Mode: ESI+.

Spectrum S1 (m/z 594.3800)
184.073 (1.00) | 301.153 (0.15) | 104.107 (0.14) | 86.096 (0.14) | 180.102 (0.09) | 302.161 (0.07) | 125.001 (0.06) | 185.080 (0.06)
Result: Probably PC 21:1;O, C29H57NO9P, as [M]+. It comes off at 317 s.
Fragment ions: 302.161 C14H24NO6+; 301.153 C14H23NO6+•; 185.080 C9H13O4+; 184.073 C5H15NO4P+; 180.102 C10H14NO2+; 104.107 C5H14NO+; 86.096 C5H12N+

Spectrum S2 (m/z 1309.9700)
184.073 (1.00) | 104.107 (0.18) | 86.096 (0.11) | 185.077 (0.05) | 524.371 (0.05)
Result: Small ions: 104.107 C5H14NO+, 86.096 C5H12N+. Commonly read as 104.107 (choline), though other structures fit. Formula: undetermined. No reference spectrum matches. It comes off at 321 s.

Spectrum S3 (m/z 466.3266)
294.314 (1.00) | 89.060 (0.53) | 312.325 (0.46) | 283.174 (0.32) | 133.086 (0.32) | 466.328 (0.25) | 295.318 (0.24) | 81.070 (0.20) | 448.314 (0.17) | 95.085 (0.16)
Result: Probably LPE O-18:1, C23H48NO6P, as [M+H]+. It comes off at 324 s.
Fragment ions: 466.328 C23H49NO6P+ (precursor); 312.325 C20H42NO+; 294.314 C20H40N+; 95.085 C7H11+; 81.070 C6H9+

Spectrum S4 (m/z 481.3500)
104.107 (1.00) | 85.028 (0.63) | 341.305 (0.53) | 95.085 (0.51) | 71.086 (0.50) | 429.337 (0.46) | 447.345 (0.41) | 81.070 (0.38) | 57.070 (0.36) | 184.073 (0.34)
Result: Small ions: 104.107 C5H14NO+, 95.085 C7H11+, 85.028 C4H5O2+, 81.070 C6H9+, 71.086 C5H11+, 57.070 C4H9+. Commonly read as 104.107 (choline), though other structures fit. Formula: undetermined. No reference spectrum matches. It comes off at 324 s.

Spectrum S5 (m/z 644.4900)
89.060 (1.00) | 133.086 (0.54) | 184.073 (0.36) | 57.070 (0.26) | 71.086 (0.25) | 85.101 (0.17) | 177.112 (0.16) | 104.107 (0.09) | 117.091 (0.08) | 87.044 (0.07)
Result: Small ions: 104.107 C5H14NO+, 89.060 C4H9O2+, 87.044 C4H7O2+, 85.101 C6H13+, 71.086 C5H11+, 57.070 C4H9+. Commonly read as 89.060 (polyethylene glycol unit), though other structures fit. Formula: undetermined. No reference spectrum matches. It comes off at 325 s.

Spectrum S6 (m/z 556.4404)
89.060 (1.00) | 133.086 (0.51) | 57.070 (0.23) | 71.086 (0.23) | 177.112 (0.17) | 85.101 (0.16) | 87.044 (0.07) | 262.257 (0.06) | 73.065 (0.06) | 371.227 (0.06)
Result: [M+NH4]+ of C28H58O9; probably Octaethylene glycol monododecyl ether, CCCCCCCCCCCCOCCOCCOCCOCCOCCOCCOCCOCCO or a near isomer. Class: Organooxygen compounds. It comes off at 325 s.
Ranked candidates for C28H58O9 [M+NH4]+: 73% Octaethylene glycol monododecyl ether, CCCCCCCCCCCCOCCOCCOCCOCCOCCOCCOCCOCCO; 27% not listed
Fragment ions: 371.227 C16H35O9+; 177.112 C8H17O4+; 133.086 C6H13O3+; 89.060 C4H9O2+; 87.044 C4H7O2+; 85.101 C6H13+; 73.065 C4H9O+; 71.086 C5H11+; 57.070 C4H9+

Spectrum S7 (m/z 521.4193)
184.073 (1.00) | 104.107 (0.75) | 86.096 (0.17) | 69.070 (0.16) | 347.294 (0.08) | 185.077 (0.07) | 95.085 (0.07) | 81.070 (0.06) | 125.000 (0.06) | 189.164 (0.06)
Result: Small ions: 104.107 C5H14NO+, 95.085 C7H11+, 86.096 C5H12N+, 81.070 C6H9+, 69.070 C5H9+. Commonly read as 104.107 (choline), though other structures fit. Formula: undetermined. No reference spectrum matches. It comes off at 326 s.

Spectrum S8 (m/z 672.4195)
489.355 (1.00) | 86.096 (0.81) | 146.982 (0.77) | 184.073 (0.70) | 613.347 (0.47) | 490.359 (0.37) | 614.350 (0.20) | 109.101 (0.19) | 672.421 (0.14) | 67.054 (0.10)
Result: A weak lead: PC 25:1;O, C33H64NO9P, [M+Na]+. It comes off at 327 s.
Fragment ions: 672.421 C33H64NNaO9P+ (precursor); 613.347 C30H55NaO9P+; 146.982 C2H5NaO4P+; 109.101 C8H13+; 86.096 C5H12N+; 67.054 C5H7+

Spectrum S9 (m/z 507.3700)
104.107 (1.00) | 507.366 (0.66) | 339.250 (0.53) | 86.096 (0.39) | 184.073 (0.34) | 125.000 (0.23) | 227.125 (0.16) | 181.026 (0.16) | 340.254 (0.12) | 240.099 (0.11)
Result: Small ions: 104.107 C5H14NO+, 86.096 C5H12N+. Commonly read as 104.107 (choline), though other structures fit. Formula: undetermined. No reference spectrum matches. It comes off at 327 s.

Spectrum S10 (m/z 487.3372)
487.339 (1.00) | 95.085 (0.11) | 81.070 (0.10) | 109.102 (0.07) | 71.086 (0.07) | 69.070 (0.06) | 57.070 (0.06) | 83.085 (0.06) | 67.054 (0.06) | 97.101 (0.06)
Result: Tentative composition C28H48NaO5+. It comes off at 328 s.
Fragment ions: 487.339 C28H48NaO5+ (precursor); 97.101 C7H13+; 95.085 C7H11+; 83.085 C6H11+; 81.070 C6H9+; 71.086 C5H11+; 69.070 C5H9+; 67.054 C5H7+; 57.070 C4H9+

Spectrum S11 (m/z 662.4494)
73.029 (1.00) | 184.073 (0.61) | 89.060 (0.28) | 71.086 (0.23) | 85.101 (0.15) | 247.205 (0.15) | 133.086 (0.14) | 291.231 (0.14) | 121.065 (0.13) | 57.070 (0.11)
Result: Small ions: 89.060 C4H9O2+, 85.101 C6H13+, 73.029 C3H5O2+, 71.086 C5H11+, 57.070 C4H9+. Commonly read as 89.060 (polyethylene glycol unit), though other structures fit. Formula: undetermined. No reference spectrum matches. It comes off at 328 s.

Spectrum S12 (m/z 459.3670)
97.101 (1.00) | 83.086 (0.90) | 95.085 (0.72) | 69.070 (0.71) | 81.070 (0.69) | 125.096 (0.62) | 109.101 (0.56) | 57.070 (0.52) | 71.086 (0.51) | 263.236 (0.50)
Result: Tentative composition C26H51O6+. It comes off at 329 s.
Fragment ions: 125.096 C8H13O+; 109.101 C8H13+; 97.101 C7H13+; 95.085 C7H11+; 83.086 C6H11+; 81.070 C6H9+; 71.086 C5H11+; 69.070 C5H9+; 57.070 C4H9+

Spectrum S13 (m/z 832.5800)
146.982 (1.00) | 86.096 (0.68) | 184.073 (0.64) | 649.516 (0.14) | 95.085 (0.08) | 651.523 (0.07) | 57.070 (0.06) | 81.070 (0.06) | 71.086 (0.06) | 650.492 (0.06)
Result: C46H84NNaO8P+; most likely C46H84NO8P as [M+Na]+. No structure assigned. Class: Glycerophospholipids. It comes off at 329 s.
Fragment ions: 146.982 C2H5NaO4P+; 95.085 C7H11+; 86.096 C5H12N+; 81.070 C6H9+; 71.086 C5H11+; 57.070 C4H9+

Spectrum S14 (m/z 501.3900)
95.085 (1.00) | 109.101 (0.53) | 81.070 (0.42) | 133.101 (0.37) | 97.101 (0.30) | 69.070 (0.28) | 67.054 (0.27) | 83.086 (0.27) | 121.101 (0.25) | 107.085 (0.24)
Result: Tentative composition C32H53O4+. It comes off at 330 s.
Fragment ions: 133.101 C10H13+; 121.101 C9H13+; 109.101 C8H13+; 107.085 C8H11+; 97.101 C7H13+; 95.085 C7H11+; 83.086 C6H11+; 81.070 C6H9+; 69.070 C5H9+; 67.054 C5H7+

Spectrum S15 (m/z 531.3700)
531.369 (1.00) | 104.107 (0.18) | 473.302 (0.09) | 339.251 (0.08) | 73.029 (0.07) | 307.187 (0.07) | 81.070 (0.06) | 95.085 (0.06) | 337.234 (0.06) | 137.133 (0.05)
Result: Tentative composition C28H52NO8+. The selected precursor is its M+1 isotope peak. It comes off at 331 s.

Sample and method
Sample origin: Homo sapiens
MS platform: Q Exactive
Preparation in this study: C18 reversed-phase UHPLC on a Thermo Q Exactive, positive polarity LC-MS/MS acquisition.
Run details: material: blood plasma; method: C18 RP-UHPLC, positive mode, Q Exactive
Dataset: ONR HumanStudy
Tags: Sleep
